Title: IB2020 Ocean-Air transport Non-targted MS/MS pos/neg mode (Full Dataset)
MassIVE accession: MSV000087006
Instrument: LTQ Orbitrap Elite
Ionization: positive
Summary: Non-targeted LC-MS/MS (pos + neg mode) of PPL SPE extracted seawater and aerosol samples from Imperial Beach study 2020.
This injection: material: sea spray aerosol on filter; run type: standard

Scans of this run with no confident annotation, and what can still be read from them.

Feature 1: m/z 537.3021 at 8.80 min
477.2786 (26) = C25H42NaO7+
349.1957 (26) = C18H30NaO5+
309.1656 (41) = C15H26NaO5+
307.1838 (31)
307.1550 (31) = C17H23O5+
293.1683 (36)
293.1360 (42)
277.1767 (33) = C15H26NaO3+
277.1389 (38) = C14H22NaO4+
265.1035 (25) = C12H18NaO5+
263.1611 (26) = C14H24NaO3+
251.1246 (58) = C12H20NaO4+
251.0889 (27)
249.1087 (24) = C12H18NaO4+
237.1091 (46) = C11H18NaO4+
235.1295 (63) = C12H20NaO3+
223.0933 (35) = C10H16NaO4+
221.1139 (35) = C11H18NaO3+
209.0776 (29) = C9H14NaO4+
207.0987 (31) = C10H16NaO3+
195.0989 (30) = C9H16NaO3+
193.0828 (66) = C9H14NaO3+
181.0831 (32) = C8H14NaO3+
179.0675 (33) = C8H12NaO3+
177.0880 (34) = C9H14NaO2+
163.0726 (27) = C8H12NaO2+
137.0571 (29) = C6H10NaO2+
123.0411 (100)
Result: Best ion formula, uncertain: C27H46NaO9+. This scan alone may not settle the call. Estimated probability 0.60.

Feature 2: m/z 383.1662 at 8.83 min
383.1659 (19) = C17H28NaO8+ (precursor)
347.2567 (14)
337.2719 (9)
329.2459 (13)
319.2608 (12)
253.1040 (30) = C11H18NaO5+
210.0856 (10)
196.0702 (20)
183.0626 (7) = C7H12NaO4+
179.0673 (33) = C8H12NaO3+
164.0802 (9)
163.0729 (8) = C8H12NaO2+
155.0697 (10) = C8H11O3+
151.0728 (14) = C7H12NaO2+
149.1320 (7) = C11H17+
137.0954 (12) = C9H13O+
137.0569 (100) = C6H10NaO2+
135.0777 (39) = C7H12NaO+
127.0750 (16) = C7H11O2+
123.1163 (11) = C9H15+
123.0801 (15)
123.0412 (66)
121.1009 (8) = C9H13+
121.0620 (68) = C6H10NaO+
113.0593 (9) = C6H9O2+
109.1007 (18) = C8H13+
97.0643 (7) = C6H9O+
95.0851 (9) = C7H11+
Result: Likely formula C17H28O8 ([M+Na]+, ion C17H28NaO8+). Estimated probability 0.84.

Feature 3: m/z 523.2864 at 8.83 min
463.3110 (25)
393.2238 (28)
351.2128 (25) = C18H32NaO5+
349.2334 (36) = C19H34NaO4+
347.2174 (24) = C19H32NaO4+
335.2178 (44) = C18H32NaO4+
335.1812 (50) = C17H28NaO5+
333.2027 (29)
295.1502 (32) = C14H24NaO5+
293.1713 (39) = C15H26NaO4+
291.1556 (22) = C15H24NaO4+
279.1559 (31) = C14H24NaO4+
277.1765 (54) = C15H26NaO3+
277.1406 (49) = C14H22NaO4+
251.1247 (35) = C12H20NaO4+
237.1091 (45) = C11H18NaO4+
235.1298 (100) = C12H20NaO3+
223.0933 (24) = C10H16NaO4+
221.1138 (44) = C11H18NaO3+
193.0830 (44) = C9H14NaO3+
181.0830 (34) = C8H14NaO3+
179.1036 (27) = C9H16NaO2+
179.0674 (26) = C8H12NaO3+
177.0880 (63) = C9H14NaO2+
163.0724 (25) = C8H12NaO2+
137.0570 (21) = C6H10NaO2+
123.0799 (21)
123.0412 (87)
Result: Likely formula C26H44O9 ([M+Na]+, ion C26H44NaO9+). Estimated probability 0.82.

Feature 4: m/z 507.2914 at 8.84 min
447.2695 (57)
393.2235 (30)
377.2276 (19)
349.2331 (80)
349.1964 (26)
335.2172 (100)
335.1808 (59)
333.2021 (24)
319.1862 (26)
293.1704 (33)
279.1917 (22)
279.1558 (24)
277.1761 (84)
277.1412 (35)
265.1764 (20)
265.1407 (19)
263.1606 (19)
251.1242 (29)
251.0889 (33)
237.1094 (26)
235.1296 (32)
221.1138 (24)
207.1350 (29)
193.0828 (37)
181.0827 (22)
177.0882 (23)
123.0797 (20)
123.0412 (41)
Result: Ranked ion formulas (unconfirmed): C26H44NaO8+ 0.15. Neutral losses: C2H4O2 to 447.2695.

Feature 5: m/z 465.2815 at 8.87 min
465.2785 (100) = C24H42NaO7+ (precursor)
405.2608 (52) = C22H38NaO5+
391.2433 (21) = C21H36NaO5+
387.2496 (13)
377.2647 (14) = C21H38NaO4+
363.2128 (12) = C19H32NaO5+
351.2130 (16)
349.1967 (15) = C18H30NaO5+
335.2184 (20)
335.1814 (28) = C17H28NaO5+
317.2443 (18)
293.1716 (24) = C15H26NaO4+
277.1760 (16) = C15H26NaO3+
277.1402 (36) = C14H22NaO4+
251.1252 (13) = C12H20NaO4+
237.1089 (30) = C11H18NaO4+
235.1292 (20) = C12H20NaO3+
221.1143 (15) = C11H18NaO3+
193.0829 (21) = C9H14NaO3+
181.0833 (11) = C8H14NaO3+
179.1046 (14) = C9H16NaO2+
179.0674 (18) = C8H12NaO3+
177.0885 (13) = C9H14NaO2+
163.0729 (12) = C8H12NaO2+
137.0954 (12) = C9H13O+
137.0570 (13) = C6H10NaO2+
123.0800 (19)
123.0411 (44)
Result: Likely formula C24H42O7 ([M+Na]+, ion C24H42NaO7+). Estimated probability 0.78.

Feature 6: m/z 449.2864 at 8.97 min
449.2899 (100) = C24H42NaO6+ (precursor)
431.2754 (17) = C24H40NaO5+
391.2451 (9)
389.2676 (6)
389.2300 (17) = C21H34NaO5+
387.2862 (14) = C23H40NaO3+
375.2134 (3) = C20H32NaO5+
373.2340 (3)
361.2702 (29)
361.2340 (5)
349.2332 (17) = C19H34NaO4+
349.1985 (3) = C18H30NaO5+
335.2201 (25)
335.1831 (7) = C17H28NaO5+
331.2252 (3)
319.1884 (6) = C17H28NaO4+
279.1575 (3)
277.1766 (26) = C15H26NaO3+
277.1411 (15) = C14H22NaO4+
247.1663 (4) = C14H24NaO2+
237.1453 (3) = C12H22NaO3+
237.1094 (3) = C11H18NaO4+
235.1298 (7) = C12H20NaO3+
193.0832 (4) = C9H14NaO3+
177.0885 (3) = C9H14NaO2+
123.0801 (5)
123.0413 (5)
109.1008 (3) = C8H13+
Result: Likely formula C24H42O6 ([M+Na]+, ion C24H42NaO6+). Estimated probability 0.82.

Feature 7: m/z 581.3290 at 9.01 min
581.3368 (36)
349.2326 (32) = C19H34NaO4+
349.1958 (27) = C18H30NaO5+
337.1961 (25) = C17H30NaO5+
335.2086 (47)
335.1797 (47) = C17H28NaO5+
321.2376 (33) = C18H34NaO3+
307.2183 (24)
295.1492 (49)
293.1700 (53) = C15H26NaO4+
279.1544 (44) = C14H24NaO4+
277.1763 (33) = C15H26NaO3+
277.1397 (32) = C14H22NaO4+
253.1402 (23) = C12H22NaO4+
251.1248 (35) = C12H20NaO4+
237.1092 (48) = C11H18NaO4+
235.1297 (100) = C12H20NaO3+
223.0934 (32) = C10H16NaO4+
221.1139 (39) = C11H18NaO3+
209.0777 (37) = C9H14NaO4+
195.0987 (55) = C9H16NaO3+
193.0831 (41) = C9H14NaO3+
181.0830 (65) = C8H14NaO3+
179.1041 (27) = C9H16NaO2+
179.0671 (24) = C8H12NaO3+
177.0881 (47) = C9H14NaO2+
137.0569 (44) = C6H10NaO2+
123.0412 (93)
Result: Best ion formula, uncertain: C29H50NaO10+. This scan alone may not settle the call. Estimated probability 0.62.

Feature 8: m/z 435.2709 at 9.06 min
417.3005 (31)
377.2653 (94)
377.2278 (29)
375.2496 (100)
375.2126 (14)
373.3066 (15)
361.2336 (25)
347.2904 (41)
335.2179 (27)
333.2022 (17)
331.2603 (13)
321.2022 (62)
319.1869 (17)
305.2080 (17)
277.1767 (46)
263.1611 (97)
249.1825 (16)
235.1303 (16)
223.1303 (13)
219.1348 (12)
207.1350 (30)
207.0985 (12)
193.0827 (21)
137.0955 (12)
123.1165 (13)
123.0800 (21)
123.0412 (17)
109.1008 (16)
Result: Ranked ion formulas (unconfirmed): C23H40NaO6+ 0.11. Neutral losses: C2H4O2 to 375.2496. Small ions: 123.1165 C9H15+, 109.1008 C8H13+.

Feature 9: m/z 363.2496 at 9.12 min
363.2505 (100) = C20H36NaO4+ (precursor)
345.2790 (2)
345.2418 (2) = C20H34NaO3+
345.2050 (1)
327.2319 (1)
317.2479 (1)
317.2094 (1) = C18H30NaO3+
305.2078 (16) = C17H30NaO3+
305.1765 (1)
303.1932 (1) = C17H28NaO3+
301.2490 (1) = C19H34NaO+
177.1264 (1) = C12H17O+
163.1476 (1) = C12H19+
161.1319 (1) = C12H17+
151.1104 (1) = C10H15O+
149.1319 (1) = C11H17+
139.0751 (1) = C8H11O2+
137.1325 (1) = C10H17+
137.0957 (2) = C9H13O+
135.1164 (1) = C10H15+
123.1165 (2) = C9H15+
123.0800 (2)
121.1007 (2) = C9H13+
119.0851 (1) = C9H11+
109.1008 (3) = C8H13+
109.0644 (1) = C7H9O+
107.0850 (1) = C8H11+
95.0850 (1) = C7H11+
Result: Likely formula C20H36O4 ([M+Na]+, ion C20H36NaO4+). Estimated probability 0.88.

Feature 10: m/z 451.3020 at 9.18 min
451.3051 (81) = C24H44NaO6+ (precursor)
433.2910 (10) = C24H42NaO5+
393.2617 (9)
391.2829 (18)
391.2440 (9) = C21H36NaO5+
389.3028 (7) = C23H42NaO3+
377.2670 (12)
351.2489 (50) = C19H36NaO4+
349.2349 (9)
337.2333 (100) = C18H34NaO4+
335.2192 (9) = C18H32NaO4+
335.1828 (7) = C17H28NaO5+
333.2399 (10)
331.2588 (20) = C20H36NaO2+
279.1920 (70) = C15H28NaO3+
279.1564 (8) = C14H24NaO4+
277.1762 (10) = C15H26NaO3+
263.1609 (15) = C14H24NaO3+
249.1451 (8) = C13H22NaO3+
237.1454 (7) = C12H22NaO3+
235.1303 (10) = C12H20NaO3+
193.0828 (12) = C9H14NaO3+
165.0889 (8) = C8H14NaO2+
137.0928 (8) = C7H14NaO+
123.1142 (8)
123.0775 (13)
123.0388 (23)
109.0985 (9)
Result: Best ion formula, uncertain: C24H44NaO6+. Estimated probability 0.65.

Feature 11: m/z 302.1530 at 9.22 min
302.1531 (100) = C21H20NO+ (precursor)
210.0909 (3)
181.1007 (56) = C14H13+
134.0597 (11) = C8H8NO+
105.0330 (44) = C7H5O+ benzoyl
91.0538 (93) = C7H7+ benzyl/tropylium
Result: Likely N,N-dibenzylbenzamide, O=C(c1ccccc1)N(Cc1ccccc1)Cc1ccccc1 (C21H19NO, [M+H]+). Estimated probability 0.73.
Candidates for C21H19NO [M+H]+, with the chance of each: N,N-dibenzylbenzamide, O=C(c1ccccc1)N(Cc1ccccc1)Cc1ccccc1 0.73; something else 0.27

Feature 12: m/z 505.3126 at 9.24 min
505.3112 (100) = C27H46NaO7+ (precursor)
487.2976 (8)
447.2692 (4) = C24H40NaO6+
445.2975 (11)
445.2378 (5)
443.3091 (5) = C26H44NaO4+
431.2799 (4) = C26H39O5+
417.2990 (9)
405.2619 (4)
401.3026 (4)
391.2430 (6) = C21H36NaO5+
375.2493 (16)
359.2540 (5) = C21H36NaO3+
357.2390 (4) = C21H34NaO3+
335.2180 (4) = C18H32NaO4+
333.2028 (6)
291.1558 (4) = C15H24NaO4+
289.2128 (16) = C17H30NaO2+
287.2328 (5) = C18H32NaO+
277.1755 (5) = C15H26NaO3+
277.1403 (7) = C14H22NaO4+
275.1608 (4) = C15H24NaO3+
263.1604 (4) = C14H24NaO3+
251.1248 (8) = C12H20NaO4+
239.0880 (5) = C10H16NaO5+
193.0827 (6) = C9H14NaO3+
123.0800 (8)
123.0411 (4)
Result: Best ion formula, uncertain: C27H46NaO7+. Estimated probability 0.54.

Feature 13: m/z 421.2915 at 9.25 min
421.2937 (59) = C23H42NaO5+ (precursor)
363.2495 (9)
361.2711 (8) = C21H38NaO3+
361.2343 (3)
347.2559 (5)
322.2429 (4)
321.2390 (55) = C18H34NaO3+
308.2266 (5)
307.2234 (100) = C17H32NaO3+
303.2282 (4) = C18H32NaO2+
250.1854 (4)
249.1818 (88) = C14H26NaO2+
193.0831 (4)
163.1096 (4)
123.1163 (3)
123.0801 (4)
123.0412 (16)
109.1008 (4)
Result: Likely formula C23H42O5 ([M+Na]+, ion C23H42NaO5+). Estimated probability 0.72.

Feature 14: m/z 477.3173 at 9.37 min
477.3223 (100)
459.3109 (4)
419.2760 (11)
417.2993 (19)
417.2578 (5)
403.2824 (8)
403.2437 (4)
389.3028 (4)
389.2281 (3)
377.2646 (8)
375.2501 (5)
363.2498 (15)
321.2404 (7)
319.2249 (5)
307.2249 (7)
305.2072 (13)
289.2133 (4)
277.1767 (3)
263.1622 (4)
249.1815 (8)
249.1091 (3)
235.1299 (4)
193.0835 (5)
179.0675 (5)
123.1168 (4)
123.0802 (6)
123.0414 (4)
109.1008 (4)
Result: Ranked ion formulas (unconfirmed): C26H46NaO6+ 0.15. Small ions: 123.1168 C9H15+, 109.1008 C8H13+.

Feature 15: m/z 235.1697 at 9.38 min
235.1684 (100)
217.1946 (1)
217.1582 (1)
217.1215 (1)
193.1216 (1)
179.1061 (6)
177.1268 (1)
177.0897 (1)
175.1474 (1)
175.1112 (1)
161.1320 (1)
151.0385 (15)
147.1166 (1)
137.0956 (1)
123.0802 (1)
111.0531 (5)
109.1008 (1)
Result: The ion is C15H23O2+. This scan alone may not settle the call.
